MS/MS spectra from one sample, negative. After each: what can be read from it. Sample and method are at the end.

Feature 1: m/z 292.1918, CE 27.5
59.0138 42 C2H3O2-
156.1395 999 C9H18NO- from *NC(=O)CCCCCCCC
157.1430 45
200.1294 56 C10H18NO3- (C7H8 lost)
221.1549 32
Call: Likely Nonivamide, CCCCCCCCC(=O)NCc1ccc(O)c(OC)c1 (C17H27NO3, [M-H]-). Likely class: Phenols.
Candidates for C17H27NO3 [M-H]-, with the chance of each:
  Nonivamide, CCCCCCCCC(=O)NCc1ccc(O)c(OC)c1: 0.74
  Nordihydrocapsaicin, COc1cc(CNC(=O)CCCCCC(C)C)ccc1O: 0.16
  something else: 0.10

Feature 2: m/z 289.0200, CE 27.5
71.0138 423 C3H3O2-
78.9590 43
96.9604 38
99.0088 64 C4H3O3-
112.9882 141 C4HO4-
115.0039 999 C4H3O4-
124.9881 44
142.9667 64
142.9988 680 C5H3O5-
160.9771 32
173.0094 220 C6H5O6-
184.9768 102
202.9876 150
Call: Tentative composition C10H9O10-.

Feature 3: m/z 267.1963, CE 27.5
59.0138 168 C2H3O2-
61.9881 19
71.0138 28 C3H3O2-
87.0090 16 C3H3O3-
99.0817 12
101.0245 16 C4H5O3-
113.0974 20 C7H13O-
149.0976 35 C10H13O-
167.1079 367 C10H15O2-
168.1109 18
205.1960 12
249.1860 249 C16H25O2- (H2O lost)
250.1896 18
267.1963 999 C16H27O3- (precursor)
Call: Tentatively the lipid FA 16:2;O (C16H28O3, [M-H]-).

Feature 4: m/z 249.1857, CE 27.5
59.0138 39 C2H3O2-
83.0502 5 C5H7O-
205.1961 15 C15H25- (CO2 lost)
231.1747 13
249.1857 999 C16H25O2- (precursor)
Call: Tentatively the lipid FA 16:3 (C16H26O2, [M-H]-).

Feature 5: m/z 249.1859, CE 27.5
59.0137 13 C2H3O2-
71.0447 9
205.1962 12 C15H25- (CO2 lost)
231.1757 6 C16H23O- (H2O lost)
249.1859 999 C16H25O2- (precursor)
Call: Probably FA 16:3, C16H26O2, as [M-H]-.

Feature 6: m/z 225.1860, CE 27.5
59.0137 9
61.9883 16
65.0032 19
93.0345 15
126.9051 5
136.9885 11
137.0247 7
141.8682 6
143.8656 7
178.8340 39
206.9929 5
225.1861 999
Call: Low-mass fragments fit 59.0137 C2H3O2-. Formula: undetermined. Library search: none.

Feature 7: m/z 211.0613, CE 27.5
97.0299 46 C5H5O2-
153.0196 303 C7H5O4- (C3H6O lost)
181.0144 999 C8H5O5- (C2H6 lost)
182.0180 60
196.0378 990 C9H8O5-•
197.0409 69
211.0612 332 C10H11O5- (precursor)
Call: Tentatively Methyl syringate, COC(=O)c1cc(OC)c(O)c(OC)c1 (C10H12O5, [M-H]-).
Candidates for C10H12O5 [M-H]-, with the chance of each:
  Methyl syringate, COC(=O)c1cc(OC)c(O)c(OC)c1: 0.52
  1-(2,4-dihydroxy-3,6-dimethoxyphenyl)ethanone, COc1cc(O)c(OC)c(O)c1C(C)=O: 0.06
  1-(2,5-dihydroxy-3,4-dimethoxyphenyl)ethanone, COc1c(O)cc(C(C)=O)c(O)c1OC: 0.04
  something else: 0.38

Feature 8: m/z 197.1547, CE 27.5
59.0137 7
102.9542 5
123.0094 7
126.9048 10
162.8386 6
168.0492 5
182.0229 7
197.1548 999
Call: Tentative composition C12H21O2-.

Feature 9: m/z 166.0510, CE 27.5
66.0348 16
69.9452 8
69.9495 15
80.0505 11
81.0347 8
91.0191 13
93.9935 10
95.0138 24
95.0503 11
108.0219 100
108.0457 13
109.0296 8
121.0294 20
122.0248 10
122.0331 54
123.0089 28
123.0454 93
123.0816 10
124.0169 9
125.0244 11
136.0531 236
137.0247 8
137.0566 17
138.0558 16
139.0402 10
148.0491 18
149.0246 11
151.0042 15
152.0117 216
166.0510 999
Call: C8H8NO3-; most likely C8H9NO3 as [M-H]-. No structure assigned.

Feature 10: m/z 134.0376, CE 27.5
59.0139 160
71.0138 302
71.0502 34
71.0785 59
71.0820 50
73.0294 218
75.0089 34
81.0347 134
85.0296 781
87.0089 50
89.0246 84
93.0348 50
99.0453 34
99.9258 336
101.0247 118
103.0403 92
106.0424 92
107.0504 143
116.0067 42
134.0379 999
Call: Neutral losses: CO to 106.0424. Low-mass fragments fit 93.0348 C6H5O-, 81.0347 C5H5O-. Formula: undetermined. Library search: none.

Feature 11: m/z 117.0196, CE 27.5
73.0295 999 C3H5O2- (CO2 lost)
99.0089 90 C4H3O3- (H2O lost)
117.0196 184 C4H5O4- (precursor)
Call: Likely Succinic acid, O=C(O)CCC(=O)O (C4H6O4, [M-H]-).
Candidates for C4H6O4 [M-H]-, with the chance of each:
  Succinic acid, O=C(O)CCC(=O)O: 0.73
  something else: 0.27

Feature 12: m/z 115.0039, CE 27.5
59.0137 83 C2H3O2- acetate or sugar cross-ring ion
71.0139 999 C3H3O2- (CO2 lost)
87.0089 61 C3H3O3- (CO lost)
115.0038 155 C4H3O4- (precursor)
Call: Likely Fumaric acid, O=C(O)C=CC(=O)O (C4H4O4, [M-H]-).
Candidates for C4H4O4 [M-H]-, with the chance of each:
  Fumaric acid, O=C(O)C=CC(=O)O: 0.80
  something else: 0.20

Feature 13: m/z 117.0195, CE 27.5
73.0295 999 C3H5O2- (CO2 lost)
99.0090 89 C4H3O3- (H2O lost)
117.0195 216 C4H5O4- (precursor)
Call: Likely Succinic acid, O=C(O)CCC(=O)O (C4H6O4, [M-H]-).
Candidates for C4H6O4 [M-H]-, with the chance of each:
  Succinic acid, O=C(O)CCC(=O)O: 0.73
  something else: 0.27

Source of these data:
Study organism: Coriandrum sativum
MS platform: Q Exactive
Title: Reference metabolome of Coriandrum sativum, several tissues, redundant spectra removed
